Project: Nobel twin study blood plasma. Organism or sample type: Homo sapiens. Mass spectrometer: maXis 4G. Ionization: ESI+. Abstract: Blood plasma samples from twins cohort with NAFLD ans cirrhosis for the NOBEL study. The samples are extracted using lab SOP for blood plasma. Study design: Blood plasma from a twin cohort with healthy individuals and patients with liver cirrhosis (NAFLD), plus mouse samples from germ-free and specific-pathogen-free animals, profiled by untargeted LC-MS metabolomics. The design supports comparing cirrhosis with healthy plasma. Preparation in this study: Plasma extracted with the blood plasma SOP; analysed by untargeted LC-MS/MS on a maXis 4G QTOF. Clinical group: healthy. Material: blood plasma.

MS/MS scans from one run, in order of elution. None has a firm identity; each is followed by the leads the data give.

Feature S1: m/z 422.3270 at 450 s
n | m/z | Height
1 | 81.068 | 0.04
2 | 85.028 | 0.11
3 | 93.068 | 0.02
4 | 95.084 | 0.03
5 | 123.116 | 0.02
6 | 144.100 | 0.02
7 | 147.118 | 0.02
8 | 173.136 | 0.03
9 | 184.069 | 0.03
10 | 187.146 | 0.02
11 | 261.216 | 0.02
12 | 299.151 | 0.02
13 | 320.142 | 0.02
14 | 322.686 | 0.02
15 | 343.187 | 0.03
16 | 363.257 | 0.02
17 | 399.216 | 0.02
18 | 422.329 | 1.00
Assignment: Tentative composition C25H44NO4+.

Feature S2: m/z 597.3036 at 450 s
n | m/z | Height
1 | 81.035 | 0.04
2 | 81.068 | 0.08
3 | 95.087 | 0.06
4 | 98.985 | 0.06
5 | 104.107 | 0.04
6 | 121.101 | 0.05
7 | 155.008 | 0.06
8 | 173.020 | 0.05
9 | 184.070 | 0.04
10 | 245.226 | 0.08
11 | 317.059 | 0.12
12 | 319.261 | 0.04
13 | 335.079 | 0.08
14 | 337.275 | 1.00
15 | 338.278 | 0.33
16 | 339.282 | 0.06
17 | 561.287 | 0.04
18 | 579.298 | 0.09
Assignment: Composition C27H50O12P+; not identified further. This scan alone may not settle the call.

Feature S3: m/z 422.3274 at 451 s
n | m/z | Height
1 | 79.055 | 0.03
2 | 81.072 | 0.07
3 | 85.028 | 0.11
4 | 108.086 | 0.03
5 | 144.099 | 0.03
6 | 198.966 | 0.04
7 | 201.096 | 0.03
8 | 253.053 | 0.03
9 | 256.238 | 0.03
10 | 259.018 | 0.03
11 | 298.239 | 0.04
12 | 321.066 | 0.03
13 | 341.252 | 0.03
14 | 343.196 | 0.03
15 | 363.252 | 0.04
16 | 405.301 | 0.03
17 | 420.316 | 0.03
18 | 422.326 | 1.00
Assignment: Composition C25H44NO4+; not identified further. This scan alone may not settle the call.

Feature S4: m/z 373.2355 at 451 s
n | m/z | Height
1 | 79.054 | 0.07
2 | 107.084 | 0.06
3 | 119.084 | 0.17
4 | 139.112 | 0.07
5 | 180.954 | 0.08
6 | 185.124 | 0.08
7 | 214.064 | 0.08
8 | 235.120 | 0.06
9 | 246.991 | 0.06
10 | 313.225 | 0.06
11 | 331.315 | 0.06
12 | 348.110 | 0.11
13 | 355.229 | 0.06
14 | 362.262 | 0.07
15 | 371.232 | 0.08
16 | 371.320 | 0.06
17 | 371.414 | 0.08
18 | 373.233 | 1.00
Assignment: Tentative composition C21H34NaO4+.

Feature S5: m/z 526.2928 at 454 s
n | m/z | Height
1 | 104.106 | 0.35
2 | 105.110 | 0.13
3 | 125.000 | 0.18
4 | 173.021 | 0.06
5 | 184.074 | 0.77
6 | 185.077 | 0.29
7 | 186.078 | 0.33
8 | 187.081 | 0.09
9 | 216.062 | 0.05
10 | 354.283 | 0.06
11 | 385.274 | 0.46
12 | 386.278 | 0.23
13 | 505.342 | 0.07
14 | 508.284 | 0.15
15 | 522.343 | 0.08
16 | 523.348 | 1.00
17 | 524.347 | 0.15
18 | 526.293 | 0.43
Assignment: Tentative composition C27H45NO7P+.

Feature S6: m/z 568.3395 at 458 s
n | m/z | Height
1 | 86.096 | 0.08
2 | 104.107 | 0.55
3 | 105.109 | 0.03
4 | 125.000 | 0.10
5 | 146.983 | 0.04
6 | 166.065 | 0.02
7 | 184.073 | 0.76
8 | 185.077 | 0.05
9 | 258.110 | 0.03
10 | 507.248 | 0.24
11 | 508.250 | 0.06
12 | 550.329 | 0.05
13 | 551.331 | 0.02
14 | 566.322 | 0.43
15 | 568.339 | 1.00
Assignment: Likely the lipid LPC 22:6 (C30H50NO7P, [M+H]+).
Annotated peaks: 86.096 C5H12N+; 104.107 C5H14NO+; 125.000 C2H6O4P+; 184.073 C5H15NO4P+; 550.329 C30H49NO6P+ (loss of H2O); 568.339 C30H51NO7P+ (precursor)

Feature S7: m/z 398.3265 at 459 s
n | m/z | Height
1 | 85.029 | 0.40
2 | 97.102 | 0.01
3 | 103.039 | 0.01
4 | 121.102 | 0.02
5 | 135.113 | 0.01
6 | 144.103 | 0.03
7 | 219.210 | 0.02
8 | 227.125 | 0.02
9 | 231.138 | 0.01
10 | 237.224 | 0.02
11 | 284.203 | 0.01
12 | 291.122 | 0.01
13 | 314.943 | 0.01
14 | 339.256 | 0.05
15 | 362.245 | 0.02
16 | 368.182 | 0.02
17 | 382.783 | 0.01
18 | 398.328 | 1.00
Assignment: Composition C23H44NO4+; not identified further. Likely class: Fatty Acyls. This scan alone may not settle the call.
Annotated peaks: 85.029 C4H5O2+; 121.102 C9H13+; 219.210 C16H27+; 398.328 C23H44NO4+ (precursor)

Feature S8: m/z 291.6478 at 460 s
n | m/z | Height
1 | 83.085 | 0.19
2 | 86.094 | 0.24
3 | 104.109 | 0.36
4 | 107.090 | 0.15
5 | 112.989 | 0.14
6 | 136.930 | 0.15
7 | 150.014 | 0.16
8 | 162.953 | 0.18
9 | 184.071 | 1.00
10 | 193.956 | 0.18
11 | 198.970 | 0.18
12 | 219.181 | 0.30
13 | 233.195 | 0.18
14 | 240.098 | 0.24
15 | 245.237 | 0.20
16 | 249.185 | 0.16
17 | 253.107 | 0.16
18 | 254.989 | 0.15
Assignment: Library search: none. Formula: undetermined. Fragments with one fitting formula: 83.085 C6H11+.

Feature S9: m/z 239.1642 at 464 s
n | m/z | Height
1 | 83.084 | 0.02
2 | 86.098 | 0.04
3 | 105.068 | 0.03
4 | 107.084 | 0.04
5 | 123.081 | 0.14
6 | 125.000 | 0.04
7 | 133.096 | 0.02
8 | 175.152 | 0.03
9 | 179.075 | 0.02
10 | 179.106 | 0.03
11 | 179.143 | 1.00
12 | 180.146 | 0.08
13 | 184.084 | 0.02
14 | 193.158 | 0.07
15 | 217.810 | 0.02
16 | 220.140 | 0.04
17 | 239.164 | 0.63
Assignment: Likely formula C14H22O3 ([M+H]+, ion C14H23O3+).
Possible structures for C14H22O3 [M+H]+ (probability): (4,4,6,7-tetramethyl-2-oxo-7-bicyclo[4.2.0]octanyl) acetate, CC(=O)OC1(C)CC2C(=O)CC(C)(C)CC21C (0.07); COC1=C2CCCCC2(C)CCC1OC(C)=O (0.06); (4-acetyl-1,7,7-trimethyl-2-bicyclo[2.2.1]heptanyl) acetate, CC(=O)OC1CC2(C(C)=O)CCC1(C)C2(C)C (0.05); other (0.82)
Annotated peaks: 179.143 C12H19O+ (loss of C2H4O2); 193.158 C13H21O+ (loss of CH2O2); 239.164 C14H23O3+ (precursor)

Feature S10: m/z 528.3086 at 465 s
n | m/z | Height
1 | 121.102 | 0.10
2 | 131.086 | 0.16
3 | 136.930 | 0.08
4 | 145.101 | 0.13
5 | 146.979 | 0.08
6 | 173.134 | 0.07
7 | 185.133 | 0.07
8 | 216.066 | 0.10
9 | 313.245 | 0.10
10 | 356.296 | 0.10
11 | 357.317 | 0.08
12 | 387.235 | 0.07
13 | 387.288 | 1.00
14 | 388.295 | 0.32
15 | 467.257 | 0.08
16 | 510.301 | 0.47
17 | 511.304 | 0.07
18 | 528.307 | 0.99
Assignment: Likely the lipid LPE 22:5 (C27H46NO7P, [M+H]+).
Annotated peaks: 121.102 C9H13+; 131.086 C10H11+; 145.101 C11H13+; 185.133 C14H17+; 216.066 C12H10NO3+; 387.288 C25H39O3+; 467.257 C25H40O6P+ (loss of C2H7NO); 528.307 C27H47NO7P+ (precursor)

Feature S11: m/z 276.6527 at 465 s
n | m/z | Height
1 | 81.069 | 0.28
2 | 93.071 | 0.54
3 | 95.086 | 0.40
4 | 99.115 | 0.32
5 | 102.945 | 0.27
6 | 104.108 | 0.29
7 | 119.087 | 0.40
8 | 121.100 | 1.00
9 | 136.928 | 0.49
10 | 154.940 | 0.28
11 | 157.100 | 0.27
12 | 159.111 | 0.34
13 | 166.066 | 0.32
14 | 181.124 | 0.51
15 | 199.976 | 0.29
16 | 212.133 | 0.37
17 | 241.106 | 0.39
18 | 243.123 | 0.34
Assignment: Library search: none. Formula: undetermined.

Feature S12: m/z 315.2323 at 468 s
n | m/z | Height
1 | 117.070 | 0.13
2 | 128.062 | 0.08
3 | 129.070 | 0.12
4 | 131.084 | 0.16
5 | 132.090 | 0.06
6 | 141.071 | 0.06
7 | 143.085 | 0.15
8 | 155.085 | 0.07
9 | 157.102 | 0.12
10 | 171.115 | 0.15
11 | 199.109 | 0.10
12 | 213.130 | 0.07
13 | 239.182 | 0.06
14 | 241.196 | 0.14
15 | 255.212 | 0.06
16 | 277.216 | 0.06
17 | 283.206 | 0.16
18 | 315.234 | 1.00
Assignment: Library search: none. Formula: undetermined. Precursor loses CH4O to 283.206. Fragments with one fitting formula: 157.102 C12H13+, 143.085 C11H11+, 129.070 C10H9+, 117.070 C9H9+.

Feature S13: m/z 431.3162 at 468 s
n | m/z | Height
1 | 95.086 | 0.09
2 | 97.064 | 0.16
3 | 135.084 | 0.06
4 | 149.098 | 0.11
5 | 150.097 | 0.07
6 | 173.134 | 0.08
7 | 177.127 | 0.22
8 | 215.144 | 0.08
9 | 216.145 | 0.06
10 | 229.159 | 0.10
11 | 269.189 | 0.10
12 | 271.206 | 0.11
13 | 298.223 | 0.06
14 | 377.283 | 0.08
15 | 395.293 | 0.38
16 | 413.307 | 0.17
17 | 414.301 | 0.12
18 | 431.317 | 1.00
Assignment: Composition C27H43O4+; not identified further.

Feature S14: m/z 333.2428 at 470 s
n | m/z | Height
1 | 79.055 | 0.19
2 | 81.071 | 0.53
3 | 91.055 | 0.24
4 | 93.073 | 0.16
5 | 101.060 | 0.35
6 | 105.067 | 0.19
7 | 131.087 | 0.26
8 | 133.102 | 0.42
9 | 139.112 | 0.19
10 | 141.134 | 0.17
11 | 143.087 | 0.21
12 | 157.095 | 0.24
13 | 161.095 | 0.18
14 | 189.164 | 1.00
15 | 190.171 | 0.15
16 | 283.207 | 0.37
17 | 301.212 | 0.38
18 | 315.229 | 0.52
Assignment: Composition C21H33O3+; not identified further.

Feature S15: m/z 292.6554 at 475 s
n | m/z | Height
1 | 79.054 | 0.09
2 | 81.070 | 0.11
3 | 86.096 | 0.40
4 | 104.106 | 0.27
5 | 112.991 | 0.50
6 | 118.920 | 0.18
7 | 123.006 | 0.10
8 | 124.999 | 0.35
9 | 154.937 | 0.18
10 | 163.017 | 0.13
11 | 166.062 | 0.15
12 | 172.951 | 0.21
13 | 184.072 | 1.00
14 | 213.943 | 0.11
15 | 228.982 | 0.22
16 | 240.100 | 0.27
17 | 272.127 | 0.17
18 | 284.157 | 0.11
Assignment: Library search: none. Formula: undetermined. Fragments with one fitting formula: 86.096 C5H12N+, 81.070 C6H9+, 79.054 C6H7+.

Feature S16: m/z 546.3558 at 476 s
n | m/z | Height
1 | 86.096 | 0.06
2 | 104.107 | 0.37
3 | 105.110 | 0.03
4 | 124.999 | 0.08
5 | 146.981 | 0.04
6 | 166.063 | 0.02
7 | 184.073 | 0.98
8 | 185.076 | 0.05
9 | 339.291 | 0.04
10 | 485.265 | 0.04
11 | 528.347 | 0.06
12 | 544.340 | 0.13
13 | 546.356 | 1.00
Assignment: Likely the lipid LPC 20:3 (C28H52NO7P, [M+H]+).
Annotated peaks: 86.096 C5H12N+; 104.107 C5H14NO+; 124.999 C2H6O4P+; 184.073 C5H15NO4P+; 546.356 C28H53NO7P+ (precursor)

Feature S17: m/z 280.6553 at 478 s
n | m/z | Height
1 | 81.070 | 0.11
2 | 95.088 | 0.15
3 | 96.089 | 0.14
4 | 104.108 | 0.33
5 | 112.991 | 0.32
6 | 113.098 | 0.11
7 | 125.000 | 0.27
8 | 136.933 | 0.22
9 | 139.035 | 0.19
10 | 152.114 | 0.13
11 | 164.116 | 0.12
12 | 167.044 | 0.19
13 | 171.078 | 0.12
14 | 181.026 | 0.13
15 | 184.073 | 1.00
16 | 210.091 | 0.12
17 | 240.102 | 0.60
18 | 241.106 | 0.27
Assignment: Likely inorganic or metal-containing ion. This scan alone may not settle the call.

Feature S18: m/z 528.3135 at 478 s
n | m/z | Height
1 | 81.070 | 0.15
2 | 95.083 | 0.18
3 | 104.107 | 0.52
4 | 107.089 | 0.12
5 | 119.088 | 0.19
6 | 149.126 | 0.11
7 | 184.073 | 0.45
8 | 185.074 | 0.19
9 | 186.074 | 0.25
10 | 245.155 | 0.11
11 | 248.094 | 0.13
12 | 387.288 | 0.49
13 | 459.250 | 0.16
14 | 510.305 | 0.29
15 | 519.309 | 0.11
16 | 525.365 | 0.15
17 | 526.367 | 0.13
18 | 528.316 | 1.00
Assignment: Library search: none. Formula: undetermined. Fragments with one fitting formula: 104.107 C5H14NO+, 81.070 C6H9+. Possible markers: 104.107 (choline).

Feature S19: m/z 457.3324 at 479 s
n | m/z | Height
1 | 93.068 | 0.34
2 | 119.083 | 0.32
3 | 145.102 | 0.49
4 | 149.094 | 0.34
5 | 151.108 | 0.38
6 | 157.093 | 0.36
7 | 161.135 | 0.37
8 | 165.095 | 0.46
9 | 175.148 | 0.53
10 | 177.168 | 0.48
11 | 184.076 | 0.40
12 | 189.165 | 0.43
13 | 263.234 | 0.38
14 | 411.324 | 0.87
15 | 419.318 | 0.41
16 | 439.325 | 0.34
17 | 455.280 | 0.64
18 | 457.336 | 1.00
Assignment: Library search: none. Formula: undetermined.

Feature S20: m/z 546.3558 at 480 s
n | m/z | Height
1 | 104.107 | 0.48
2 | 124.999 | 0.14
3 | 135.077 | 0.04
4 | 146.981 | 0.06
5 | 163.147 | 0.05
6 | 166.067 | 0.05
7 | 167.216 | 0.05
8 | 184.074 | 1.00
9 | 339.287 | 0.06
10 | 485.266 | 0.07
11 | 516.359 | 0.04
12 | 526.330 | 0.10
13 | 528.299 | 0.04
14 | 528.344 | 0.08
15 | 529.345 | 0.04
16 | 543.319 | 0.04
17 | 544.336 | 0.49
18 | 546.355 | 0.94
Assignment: Tentatively the lipid LPC 20:3 (C28H52NO7P, [M+H]+). This scan alone may not settle the call.
Annotated peaks: 104.107 C5H14NO+; 124.999 C2H6O4P+; 184.074 C5H15NO4P+; 528.344 C28H51NO6P+ (loss of H2O); 546.355 C28H53NO7P+ (precursor)

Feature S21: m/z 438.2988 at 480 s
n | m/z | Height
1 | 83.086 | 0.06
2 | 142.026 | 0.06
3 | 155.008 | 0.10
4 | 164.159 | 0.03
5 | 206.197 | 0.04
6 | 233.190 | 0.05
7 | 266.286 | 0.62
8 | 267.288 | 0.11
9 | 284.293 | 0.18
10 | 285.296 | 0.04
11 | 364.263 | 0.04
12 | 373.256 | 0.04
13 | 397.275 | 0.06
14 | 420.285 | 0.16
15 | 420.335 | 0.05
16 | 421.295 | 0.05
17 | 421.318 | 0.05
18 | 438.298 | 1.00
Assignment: Composition C21H45NO6P+; not identified further.

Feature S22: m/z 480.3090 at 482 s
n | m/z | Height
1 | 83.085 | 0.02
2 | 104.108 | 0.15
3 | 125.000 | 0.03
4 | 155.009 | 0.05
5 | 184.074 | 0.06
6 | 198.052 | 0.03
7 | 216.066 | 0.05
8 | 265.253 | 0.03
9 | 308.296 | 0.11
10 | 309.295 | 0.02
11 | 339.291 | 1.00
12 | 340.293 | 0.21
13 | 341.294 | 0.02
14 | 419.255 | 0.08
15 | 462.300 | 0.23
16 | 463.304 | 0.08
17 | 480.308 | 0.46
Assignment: Composition C23H47NO7P+; not identified further.

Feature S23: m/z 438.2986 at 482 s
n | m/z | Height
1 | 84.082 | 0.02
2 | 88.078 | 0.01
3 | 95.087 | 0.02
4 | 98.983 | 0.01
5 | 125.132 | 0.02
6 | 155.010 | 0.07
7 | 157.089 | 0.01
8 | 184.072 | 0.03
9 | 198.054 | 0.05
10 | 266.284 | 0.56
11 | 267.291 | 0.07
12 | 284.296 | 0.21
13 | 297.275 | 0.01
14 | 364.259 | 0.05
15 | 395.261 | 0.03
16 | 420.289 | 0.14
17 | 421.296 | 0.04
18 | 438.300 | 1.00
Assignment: Likely the lipid LPE O-16:1 (C21H44NO6P, [M+H]+).
Annotated peaks: 155.010 C3H8O5P+; 184.072 C5H15NO4P+; 266.284 C18H36N+; 284.296 C18H38NO+; 438.300 C21H45NO6P+ (precursor)

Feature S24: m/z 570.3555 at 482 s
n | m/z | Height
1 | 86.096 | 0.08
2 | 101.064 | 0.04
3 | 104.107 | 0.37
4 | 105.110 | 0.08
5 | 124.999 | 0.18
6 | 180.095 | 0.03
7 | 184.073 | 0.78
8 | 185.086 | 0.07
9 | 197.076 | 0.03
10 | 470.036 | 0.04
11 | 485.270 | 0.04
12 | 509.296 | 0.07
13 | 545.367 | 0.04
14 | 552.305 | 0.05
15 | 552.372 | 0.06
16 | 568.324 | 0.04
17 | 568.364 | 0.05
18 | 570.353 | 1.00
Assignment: Likely the lipid LPC 22:5 (C30H52NO7P, [M+H]+).
Annotated peaks: 86.096 C5H12N+; 104.107 C5H14NO+; 124.999 C2H6O4P+; 184.073 C5H15NO4P+; 570.353 C30H53NO7P+ (precursor)

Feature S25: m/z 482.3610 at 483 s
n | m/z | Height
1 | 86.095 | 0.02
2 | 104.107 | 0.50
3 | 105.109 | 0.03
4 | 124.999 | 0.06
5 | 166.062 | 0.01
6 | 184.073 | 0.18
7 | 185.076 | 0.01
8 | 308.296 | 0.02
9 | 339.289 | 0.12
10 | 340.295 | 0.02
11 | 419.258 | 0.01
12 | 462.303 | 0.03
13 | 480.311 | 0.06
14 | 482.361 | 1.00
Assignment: Likely the lipid LPC O-16:0 (C24H52NO6P, [M+H]+).
Annotated peaks: 104.107 C5H14NO+; 124.999 C2H6O4P+; 184.073 C5H15NO4P+; 339.289 C21H39O3+; 482.361 C24H53NO6P+ (precursor)
